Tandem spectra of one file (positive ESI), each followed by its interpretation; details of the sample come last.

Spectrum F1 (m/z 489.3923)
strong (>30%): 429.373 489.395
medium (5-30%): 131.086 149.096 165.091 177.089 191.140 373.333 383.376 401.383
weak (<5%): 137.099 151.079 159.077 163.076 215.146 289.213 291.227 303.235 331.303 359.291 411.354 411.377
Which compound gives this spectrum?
Neutral losses: C2H4O2 to 429.373. By mass alone: 131.086 C10H11+. No formula scored well. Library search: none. RT = 5.6 min

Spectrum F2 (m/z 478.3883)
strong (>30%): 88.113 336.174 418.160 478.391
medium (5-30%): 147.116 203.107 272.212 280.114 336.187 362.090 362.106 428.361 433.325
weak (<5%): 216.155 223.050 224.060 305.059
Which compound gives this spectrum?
Tentative composition C29H52NO4+. RT = 5.2 min

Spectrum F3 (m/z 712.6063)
strong (>30%): 439.343 [C26H47O5+] 523.473 [C33H63O4+] 712.604 [precursor]
medium (5-30%): 367.317 411.316 467.372 [C28H51O5+] 551.511 579.518 677.553 695.577 [C42H79O7+]
weak (<5%): 239.239 313.271 412.315 437.328 438.324 453.411 521.450 535.469 [C34H63O4+] 551.495 577.518 [C37H69O4+] 578.517 [C36H68NO4+] 579.549
Which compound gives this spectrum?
Tentative composition C42H82NO7+. RT = 7.8 min

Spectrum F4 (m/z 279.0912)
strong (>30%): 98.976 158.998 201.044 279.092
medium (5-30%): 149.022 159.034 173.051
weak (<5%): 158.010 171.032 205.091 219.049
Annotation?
The ion is C18H16OP+. RT = 5.1 min

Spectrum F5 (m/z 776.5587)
strong (>30%): 385.276 [C25H37O3+] 776.553 [precursor]
medium (5-30%): 392.291 [C20H43NO4P+] 635.546
weak (<5%): 294.312 508.279 [C27H43NO6P+] 575.493 591.521 591.585 741.567 758.541
Best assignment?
Tentatively the lipid PE O-40:7 (C45H78NO7P, [M+H]+). RT = 7.0 min

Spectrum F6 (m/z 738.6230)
strong (>30%): 547.471 [C35H63O4+] 738.620 [precursor]
medium (5-30%): 285.243 [C17H33O3+] 311.260 337.272 [C21H37O3+] 439.342 [C26H47O5+] 465.358 [C28H49O5+] 467.375 [C28H51O5+] 493.387 [C30H53O5+] 549.488 [C35H65O4+] 721.598 [C44H81O7+]
weak (<5%): 515.407 521.455 565.485 575.509 577.519 603.530 703.593
What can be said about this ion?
Tentative composition C44H84NO7+. RT = 7.8 min

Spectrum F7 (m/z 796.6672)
strong (>30%): 339.291 [C21H39O3+] 467.412 [C29H55O4+] 497.385 [C29H53O6+] 505.388 521.464 523.473 [C33H63O4+] 549.490 [C35H65O4+] 577.520 [C37H69O4+] 603.531 [C39H71O4+] 761.626 [C47H85O7+]
medium (5-30%): 277.217 [C18H29O2+] 311.258 [C19H35O3+] 313.281 437.330 [C29H43NO2+•] 523.398 [C31H55O6+] 533.427 551.509 575.500 [C37H67O4+] 589.484 745.640 778.649 779.642 [C47H87O8+]
Annotation?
Tentative composition C47H90NO8+. A better scan would help confirm this. RT = 8.0 min

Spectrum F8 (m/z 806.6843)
strong (>30%): 806.683 [precursor]
medium (5-30%): 493.425 [C31H57O4+] 507.370 [C30H51O6+] 509.420 [C31H57O5+] 519.438 [C33H59O4+] 521.456 [C33H61O4+] 533.420 [C33H57O5+] 535.439 [C33H59O5+] 547.474 [C35H63O4+] 573.485 [C37H65O4+] 575.504 [C37H67O4+] 589.482 [C37H65O5+] 603.534 [C39H71O4+] 771.652 [C49H87O6+] 789.652
weak (<5%): 491.411 [C31H55O4+] 517.433 545.458 [C35H61O4+] 549.485 [C35H65O4+] 561.451 [C35H61O5+] 563.473 617.509
Which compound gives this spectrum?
Tentative composition C49H92NO7+. RT = 8.2 min

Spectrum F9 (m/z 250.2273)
strong (>30%): 166.135 [C9H16N3+] 208.177 250.227 [precursor]
medium (5-30%): 83.062 124.087 [C6H10N3+]
weak (<5%): 123.077
Best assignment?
C15H28N3+; most likely C15H27N3 as [M+H]+. No structure assigned. RT = 5.1 min

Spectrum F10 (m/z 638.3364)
strong (>30%): 621.311 [C33H51O7P2+]
medium (5-30%): 335.180 453.123 [C21H27O7P2+] 509.185 [C25H35O7P2+] 565.247 [C29H43O7P2+] 638.337 [precursor]
weak (<5%): 215.143 223.050 [C4H17O6P2+] 271.207 279.115
Annotation?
Tentative composition C33H54NO7P2+. RT = 5.1 min.
Structure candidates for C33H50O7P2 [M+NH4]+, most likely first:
- CC(C)(C)c1ccc(OP2OCC3(CO2)COP(=O)(Oc2ccc(C(C)(C)C)cc2C(C)(C)C)OC3)c(C(C)(C)C)c1, p=0.37
- other, p=0.63

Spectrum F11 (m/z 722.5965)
strong (>30%): 722.588 [precursor]
medium (5-30%): 425.327 [C25H45O5+] 449.324 [C27H45O5+] 451.343 [C27H47O5+] 499.373 547.465 573.481 575.507 601.519 [C39H69O4+] 607.562 [C39H75O4+] 705.567 [C43H77O7+]
weak (<5%): 104.070 313.283 339.301 381.302 [C23H41O4+] 423.325 477.360 [C29H49O5+] 519.435 549.480 581.537 589.496 [C41H65O2+] 662.477
What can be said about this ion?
Tentative composition C43H80NO7+. RT = 7.6 min

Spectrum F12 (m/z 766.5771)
strong (>30%): 625.513
medium (5-30%): 184.073 [C5H15NO4P+] 581.533 [C40H69O2+] 623.503 624.498 [C33H71NO7P+] 758.561
weak (<5%): 314.274 577.511 579.530 581.555 624.523 749.582
What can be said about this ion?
Tentative composition C44H81NO7P+. RT = 6.1 min

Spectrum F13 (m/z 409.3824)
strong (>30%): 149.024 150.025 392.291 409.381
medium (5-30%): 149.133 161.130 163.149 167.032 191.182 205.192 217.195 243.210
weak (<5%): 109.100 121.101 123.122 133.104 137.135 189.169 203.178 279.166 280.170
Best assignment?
By mass alone: 163.149 C12H19+, 149.133 C11H17+. No formula scored well. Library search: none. RT = 6.4 min

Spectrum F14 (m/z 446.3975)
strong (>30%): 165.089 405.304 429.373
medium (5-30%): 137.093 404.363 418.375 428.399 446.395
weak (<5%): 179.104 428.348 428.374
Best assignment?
Tentative composition C29H52NO2+. This ion alone may not settle the call. RT = 5.2 min

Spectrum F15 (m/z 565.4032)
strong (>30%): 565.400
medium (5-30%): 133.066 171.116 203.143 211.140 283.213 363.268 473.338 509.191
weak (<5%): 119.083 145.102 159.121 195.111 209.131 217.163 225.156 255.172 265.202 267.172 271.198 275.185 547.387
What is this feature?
[M+H]+ of C40H52O2; a weak lead is Canthaxanthin (Euglenanone), CC(C=CC=C(C)C=CC1=C(C)C(=O)CCC1(C)C)=CC=CC=C(C)C=CC=C(C)C=CC1=C(C)C(=O)CCC1(C)C or something close to it. RT = 5.4 min

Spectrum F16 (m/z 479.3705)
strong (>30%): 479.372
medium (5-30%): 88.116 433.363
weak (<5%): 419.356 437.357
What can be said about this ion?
The ion is C27H52NaO5+. This ion alone may not settle the call. RT = 5.3 min

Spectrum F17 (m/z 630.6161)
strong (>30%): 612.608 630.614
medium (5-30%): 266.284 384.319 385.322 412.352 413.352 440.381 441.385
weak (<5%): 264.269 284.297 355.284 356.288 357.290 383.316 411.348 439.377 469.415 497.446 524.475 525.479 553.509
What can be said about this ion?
Likely N-(3-hydroxyoctadec-4-en-2-yl)tetracosa-2,4-dienamide, CCCCCCCCCCCCCC=CC(O)C(C)NC(=O)C=CC=CCCCCCCCCCCCCCCCCCCC or a close isomer (C42H79NO2, [M+H]+). RT = 8.1 min

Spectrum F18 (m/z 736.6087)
strong (>30%): 736.605 [precursor]
medium (5-30%): 437.323 [C26H45O5+] 439.344 [C26H47O5+] 463.340 [C28H47O5+] 465.357 [C28H49O5+] 547.476 [C35H63O4+] 575.503 [C37H67O4+] 719.586 [C44H79O7+]
weak (<5%): 239.232 311.255 439.303 [C25H43O6+] 491.370 [C30H51O5+] 491.395 [C27H55O7+] 549.481 579.534 [C37H71O4+] 589.507 601.513 603.514 [C42H67O2+] 603.539 683.561 [C44H75O5+] 701.553 701.582
What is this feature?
Tentative composition C44H82NO7+. RT = 7.8 min

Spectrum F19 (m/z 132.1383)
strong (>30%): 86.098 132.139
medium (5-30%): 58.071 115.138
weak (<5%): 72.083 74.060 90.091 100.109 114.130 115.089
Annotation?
The ion is C7H18NO+. A better scan would help confirm this. RT = 5.3 min

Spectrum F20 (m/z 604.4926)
strong (>30%): 257.209 [C15H29O3+] 569.476 [C37H63NO3+•] 587.470 [C37H63O5+] 604.491 [precursor]
medium (5-30%): 285.240 285.246 [C20H31N+•] 337.267 337.281 544.328 569.448
weak (<5%): 67.058 271.236 313.251 [C22H33O+] 339.285
Which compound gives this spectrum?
Tentative composition C37H66NO5+. RT = 6.5 min

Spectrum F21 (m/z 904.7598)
strong (>30%): 573.488 [C37H65O4+] 589.485 [C37H65O5+] 591.501 [C37H67O5+] 613.480 615.493 869.721 [C55H97O7+]
medium (5-30%): 495.444 545.386 575.500 [C37H67O4+] 587.472 601.523 [C39H69O4+] 603.440 603.523 604.513 [C34H70NO7+] 605.552 [C39H73O4+] 617.518 [C39H69O5+] 631.569 [C41H75O4+] 851.683 887.703 887.746
weak (<5%): 559.472 [C36H63O4+] 851.708 [C55H95O6+]
Which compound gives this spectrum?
Tentative composition C55H102NO8+. RT = 7.8 min

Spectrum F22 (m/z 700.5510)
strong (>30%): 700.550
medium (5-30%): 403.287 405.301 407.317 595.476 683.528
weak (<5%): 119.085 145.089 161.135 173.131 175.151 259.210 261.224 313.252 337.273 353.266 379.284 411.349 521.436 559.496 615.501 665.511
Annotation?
Neutral losses: NH3 to 683.528. By mass alone: 119.085 C9H11+. Tentative formulas, best first: C40H78NO6S+ (96% of fragment height). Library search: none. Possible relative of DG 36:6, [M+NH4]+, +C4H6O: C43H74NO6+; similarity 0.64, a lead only. RT = 7.5 min

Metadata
Organism or sample type: Homo sapiens
Treatment: vehicle control (untreated)
Material: white adipose tissue
Method: positive ion mode
Study: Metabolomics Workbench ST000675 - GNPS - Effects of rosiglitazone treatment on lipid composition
